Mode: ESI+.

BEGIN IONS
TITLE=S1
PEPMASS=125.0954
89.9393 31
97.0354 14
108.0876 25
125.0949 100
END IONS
Tentative composition C8H13O+. A better scan would help confirm this. Eluted at 1.4 min.

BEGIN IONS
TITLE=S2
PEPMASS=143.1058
81.0632 7
84.9603 6
85.0646 7 C5H9O+ (C3H6O lost)
92.0595 9
95.0858 7 C7H11+ (CH4O2 lost)
97.1023 15 C7H13+ (CH2O2 lost)
99.0052 4
107.0879 16
108.9922 3
115.1112 14 C7H15O+ (CO lost)
124.9446 4
125.0966 49 C8H13O+ (H2O lost)
125.1205 7
143.1057 100 C8H15O2+ (precursor)
END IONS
C8H15O2+; most likely C8H14O2 as [M+H]+. No structure assigned. (p = 0.88). Eluted at 1.4 min.
Structure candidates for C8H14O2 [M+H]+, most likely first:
CCCC1CCCC(=O)O1 28%
3,4-diethyloxolan-2-one, CCC1COC(=O)C1CC 6%
4-methyl-5-oxoheptanal, CCC(=O)C(C)CCC=O 4%
other 62%

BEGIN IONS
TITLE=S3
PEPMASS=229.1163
84.0468 16
99.0548 16 C4H7N2O+
105.0329 15 C7H5O+
116.0705 19 C5H10NO2+
118.0862 72 C5H12NO2+
119.0892 15
125.0961 22 C8H13O+
141.0859 14
149.0582 19 C9H9O2+ (CH8N2O2 lost)
159.9657 9
183.0870 11
183.1131 100 C9H15N2O2+ (CH2O2 lost)
183.1409 19
184.1155 16
184.1340 21
191.9217 11
201.1142 22
208.0413 15
211.1085 45 C10H15N2O3+ (H2O lost)
213.1129 8
229.1197 80 C10H17N2O4+ (precursor)
END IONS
C10H17N2O4+; most likely C10H16N2O4 as [M+H]+. No structure assigned. (p = 0.79). Eluted at 1.5 min.
Structure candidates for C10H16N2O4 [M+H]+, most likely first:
Pyroglutamylvaline, CC(C)C(NC(=O)C1CCC(=O)N1)C(=O)O 36%
other 64%

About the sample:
Source: Homo sapiens
MS platform: maXis
Time: Week 3
Clinical group: healthy
Method: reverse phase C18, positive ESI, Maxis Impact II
Material: skin swab, lower back
Dataset: Lululemon clothes study
Keywords: clothes, beauty
